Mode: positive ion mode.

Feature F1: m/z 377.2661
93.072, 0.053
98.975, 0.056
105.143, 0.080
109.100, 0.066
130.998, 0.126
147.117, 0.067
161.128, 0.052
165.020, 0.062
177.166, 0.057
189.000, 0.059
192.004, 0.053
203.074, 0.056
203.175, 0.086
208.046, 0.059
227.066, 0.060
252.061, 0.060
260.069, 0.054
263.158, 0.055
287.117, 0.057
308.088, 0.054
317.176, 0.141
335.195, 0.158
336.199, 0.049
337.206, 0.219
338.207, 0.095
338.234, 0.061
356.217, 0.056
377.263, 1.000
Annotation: Low-mass fragments fit 161.128 C7H17N2O2+, 147.117 C11H15+. Formula: undetermined. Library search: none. RT = 7.7 min

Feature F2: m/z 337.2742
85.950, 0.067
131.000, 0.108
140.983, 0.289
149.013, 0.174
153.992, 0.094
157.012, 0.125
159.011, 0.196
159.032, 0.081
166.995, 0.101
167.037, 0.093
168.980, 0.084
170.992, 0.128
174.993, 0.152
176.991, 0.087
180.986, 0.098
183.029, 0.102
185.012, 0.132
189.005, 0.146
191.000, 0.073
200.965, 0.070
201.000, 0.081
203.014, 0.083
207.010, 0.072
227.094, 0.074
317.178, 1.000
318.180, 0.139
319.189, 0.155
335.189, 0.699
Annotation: Best ion formula, uncertain: C21H37O3+. This scan alone may not settle the call. Much of the strong signal is not assigned to this ion. RT = 7.7 min

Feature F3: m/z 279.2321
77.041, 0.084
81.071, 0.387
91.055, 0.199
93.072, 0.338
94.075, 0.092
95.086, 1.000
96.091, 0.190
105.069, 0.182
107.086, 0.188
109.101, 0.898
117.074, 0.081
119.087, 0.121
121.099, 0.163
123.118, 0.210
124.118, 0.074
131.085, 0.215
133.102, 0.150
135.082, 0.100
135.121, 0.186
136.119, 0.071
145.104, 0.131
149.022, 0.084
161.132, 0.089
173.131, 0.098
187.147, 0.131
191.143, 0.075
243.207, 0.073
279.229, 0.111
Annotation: Composition C18H31O2+; not identified further. This scan alone may not settle the call. Estimated probability 0.98. RT = 7.7 min.
Annotated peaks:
91.055 C7H7+ (C11H24O2 lost)
95.086 C7H11+ (C11H20O2 lost)
105.069 C8H9+ (C10H22O2 lost)
107.086 C8H11+ (C10H20O2 lost)
109.101 C8H13+ (C10H18O2 lost)
131.085 C10H11+ (C8H20O2 lost)
133.102 C10H13+ (C8H18O2 lost)
161.132 C12H17+ (C6H14O2 lost)
191.143 C13H19O+ (C5H12O lost)
279.229 precursor

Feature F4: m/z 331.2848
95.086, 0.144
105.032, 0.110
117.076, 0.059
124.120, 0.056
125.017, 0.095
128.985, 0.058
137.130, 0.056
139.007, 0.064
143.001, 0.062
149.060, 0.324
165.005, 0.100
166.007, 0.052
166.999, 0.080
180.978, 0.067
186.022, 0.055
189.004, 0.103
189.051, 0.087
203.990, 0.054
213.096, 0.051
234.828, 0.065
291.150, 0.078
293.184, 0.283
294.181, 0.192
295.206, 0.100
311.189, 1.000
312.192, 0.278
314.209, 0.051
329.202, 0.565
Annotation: Composition C19H39O4+; not identified further. This scan alone may not settle the call. Much of the strong signal is not assigned to this ion. RT = 7.9 min

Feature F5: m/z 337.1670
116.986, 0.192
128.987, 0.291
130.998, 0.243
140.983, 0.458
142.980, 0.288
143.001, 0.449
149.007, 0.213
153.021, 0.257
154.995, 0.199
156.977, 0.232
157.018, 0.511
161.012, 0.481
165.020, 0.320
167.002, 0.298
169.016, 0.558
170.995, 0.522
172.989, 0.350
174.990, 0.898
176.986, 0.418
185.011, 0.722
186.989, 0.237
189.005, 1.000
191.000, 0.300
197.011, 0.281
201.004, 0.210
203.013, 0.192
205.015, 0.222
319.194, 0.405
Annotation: Reads as metal adduct ion. This scan alone may not settle the call. Estimated probability 0.68. RT = 8.2 min

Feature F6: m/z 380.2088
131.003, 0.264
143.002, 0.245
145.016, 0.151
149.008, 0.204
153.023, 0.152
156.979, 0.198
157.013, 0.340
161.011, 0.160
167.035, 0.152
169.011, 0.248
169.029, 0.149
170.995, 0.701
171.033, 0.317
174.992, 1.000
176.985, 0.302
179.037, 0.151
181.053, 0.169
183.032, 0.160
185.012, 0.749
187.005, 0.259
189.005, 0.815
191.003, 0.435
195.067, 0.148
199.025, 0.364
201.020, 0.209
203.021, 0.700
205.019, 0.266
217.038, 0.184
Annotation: Reads as metal adduct ion. Estimated probability 0.60. RT = 8.5 min

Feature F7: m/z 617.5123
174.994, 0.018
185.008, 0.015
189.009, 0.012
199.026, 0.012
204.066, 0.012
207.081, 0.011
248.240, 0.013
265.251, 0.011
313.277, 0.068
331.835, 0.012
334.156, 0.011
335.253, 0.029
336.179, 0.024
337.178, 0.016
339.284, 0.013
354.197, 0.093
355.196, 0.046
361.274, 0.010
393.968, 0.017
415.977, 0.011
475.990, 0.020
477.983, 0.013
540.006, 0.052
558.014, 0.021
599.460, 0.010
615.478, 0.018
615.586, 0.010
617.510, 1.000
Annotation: Composition C37H70NaO5+; not identified further. This scan alone may not settle the call. RT = 8.6 min

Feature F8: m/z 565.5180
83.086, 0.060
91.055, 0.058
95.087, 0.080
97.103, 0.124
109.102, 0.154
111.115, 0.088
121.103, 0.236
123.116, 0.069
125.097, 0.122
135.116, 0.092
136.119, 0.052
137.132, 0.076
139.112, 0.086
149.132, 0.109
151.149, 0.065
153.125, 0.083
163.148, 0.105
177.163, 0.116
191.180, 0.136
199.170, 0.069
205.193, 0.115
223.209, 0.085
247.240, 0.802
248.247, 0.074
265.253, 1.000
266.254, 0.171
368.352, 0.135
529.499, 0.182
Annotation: Composition C36H69O4+; not identified further. Likely class: Fatty Acyls. This scan alone may not settle the call. Estimated probability 0.97. RT = 8.6 min.
Annotated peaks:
83.086 C6H11+
91.055 C7H7+
109.102 C8H13+
123.116 C9H15+
125.097 C8H13O+
135.116 C10H15+
137.132 C10H17+
139.112 C9H15O+
149.132 C11H17+
151.149 C11H19+
163.148 C12H19+
177.163 C13H21+
191.180 C14H23+
265.253 C18H33O+
529.499 C36H65O2+ (2 H2O lost)

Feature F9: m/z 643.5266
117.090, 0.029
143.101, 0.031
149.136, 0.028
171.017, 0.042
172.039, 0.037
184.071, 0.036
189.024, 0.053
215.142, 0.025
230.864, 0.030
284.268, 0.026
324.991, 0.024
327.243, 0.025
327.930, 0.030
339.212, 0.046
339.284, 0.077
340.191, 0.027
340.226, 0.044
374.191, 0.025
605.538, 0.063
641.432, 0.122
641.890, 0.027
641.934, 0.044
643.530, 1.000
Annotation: Best ion formula, uncertain: C39H72NaO5+. This scan alone may not settle the call. RT = 8.6 min

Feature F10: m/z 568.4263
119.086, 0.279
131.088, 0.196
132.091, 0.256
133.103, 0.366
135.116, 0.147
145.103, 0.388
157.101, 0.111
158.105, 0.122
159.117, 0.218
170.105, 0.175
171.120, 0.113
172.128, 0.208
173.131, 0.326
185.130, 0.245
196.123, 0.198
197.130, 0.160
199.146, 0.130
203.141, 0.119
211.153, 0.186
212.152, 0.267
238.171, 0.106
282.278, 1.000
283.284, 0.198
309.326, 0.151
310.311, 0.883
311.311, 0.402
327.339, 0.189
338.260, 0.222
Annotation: Low-mass fragments fit 159.117 C12H15+, 157.101 C12H13+, 135.116 C10H15+, 119.086 C9H11+. Formula: undetermined. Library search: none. RT = 9.2 min

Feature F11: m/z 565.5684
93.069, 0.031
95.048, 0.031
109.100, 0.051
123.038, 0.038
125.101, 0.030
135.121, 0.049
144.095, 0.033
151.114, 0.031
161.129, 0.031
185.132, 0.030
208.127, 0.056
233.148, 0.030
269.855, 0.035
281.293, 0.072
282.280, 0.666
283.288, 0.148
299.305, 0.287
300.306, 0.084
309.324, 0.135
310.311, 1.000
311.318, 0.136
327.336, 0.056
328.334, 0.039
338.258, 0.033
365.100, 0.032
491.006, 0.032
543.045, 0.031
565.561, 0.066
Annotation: [M+H]+ of C36H72N2O2; probably N-[2-(hexadecanoylamino)ethyl]octadecanamide, CCCCCCCCCCCCCCCCCC(=O)NCCNC(=O)CCCCCCCCCCCCCCC or a near isomer. Likely class: Fatty Acyls. Estimated probability 0.77. RT = 9.2 min.
Annotated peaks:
282.280 C18H36NO+
299.305 C18H39N2O+
310.311 C20H40NO+
327.336 C20H43N2O+
565.561 precursor
Structure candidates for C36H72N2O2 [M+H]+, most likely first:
N-[2-(hexadecanoylamino)ethyl]octadecanamide, CCCCCCCCCCCCCCCCCC(=O)NCCNC(=O)CCCCCCCCCCCCCCC 0.77
none of these 0.23

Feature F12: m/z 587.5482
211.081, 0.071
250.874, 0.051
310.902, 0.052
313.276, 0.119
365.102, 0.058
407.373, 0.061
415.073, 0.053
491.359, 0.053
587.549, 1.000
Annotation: Composition C36H72N2NaO2+; not identified further. Another ion of the same compound would help confirm this. RT = 9.2 min

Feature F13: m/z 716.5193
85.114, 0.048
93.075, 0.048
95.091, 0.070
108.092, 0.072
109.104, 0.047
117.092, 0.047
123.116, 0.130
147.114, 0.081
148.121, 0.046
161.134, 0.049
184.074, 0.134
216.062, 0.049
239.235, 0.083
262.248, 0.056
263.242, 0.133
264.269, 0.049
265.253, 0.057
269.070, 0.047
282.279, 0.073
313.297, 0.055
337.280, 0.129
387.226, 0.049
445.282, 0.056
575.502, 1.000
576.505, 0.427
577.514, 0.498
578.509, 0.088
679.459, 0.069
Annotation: Best ion formula, uncertain: C39H75NO8P+. Likely class: Glycerophospholipids. Estimated probability 0.80. RT = 9.3 min.
Annotated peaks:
117.092 C6H13O2+
184.074 C5H15NO4P+
264.269 C18H34N+
265.253 C18H33O+
282.279 C18H36NO+
575.502 C37H67O4+ (C2H8NO4P lost)

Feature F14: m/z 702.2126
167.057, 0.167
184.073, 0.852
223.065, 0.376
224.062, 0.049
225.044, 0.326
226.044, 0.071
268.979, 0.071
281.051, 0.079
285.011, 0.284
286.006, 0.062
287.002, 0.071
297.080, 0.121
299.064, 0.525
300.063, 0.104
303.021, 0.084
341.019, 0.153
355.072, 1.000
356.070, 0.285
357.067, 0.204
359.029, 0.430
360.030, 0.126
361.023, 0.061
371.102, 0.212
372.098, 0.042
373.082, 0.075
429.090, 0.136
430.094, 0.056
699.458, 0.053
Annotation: Reads as siloxane background ion. Estimated probability 0.95. RT = 9.5 min

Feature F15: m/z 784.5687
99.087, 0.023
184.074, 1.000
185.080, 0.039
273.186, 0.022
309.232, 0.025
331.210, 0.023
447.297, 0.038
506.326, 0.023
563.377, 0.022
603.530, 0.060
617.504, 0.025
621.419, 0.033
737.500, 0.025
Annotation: Tentatively arachidonoyl monothiophosphatidylcholine, CCCCCC=CCC=CCC=CCC=CCCCC(=O)SC(COCCCCCCCCCCCCCCCC)COP(=O)(O)OCC[N+](C)(C)C or a related isomer (C44H83NO6PS, [M]+). This scan alone may not settle the call. Estimated probability 0.68. RT = 9.6 min.
Annotated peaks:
184.074 C5H15NO4P+
Structure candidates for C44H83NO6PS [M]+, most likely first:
arachidonoyl monothiophosphatidylcholine, CCCCCC=CCC=CCC=CCC=CCCCC(=O)SC(COCCCCCCCCCCCCCCCC)COP(=O)(O)OCC[N+](C)(C)C 0.68
none of these 0.32

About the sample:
Organism: Homo sapiens
Instrument: maXis
Material: breast milk
Extract: methanol-water (4:1)
Method: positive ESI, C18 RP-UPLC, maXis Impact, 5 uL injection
Clinical group: healthy
Tags: breast milk, GNPS, SEED CMI
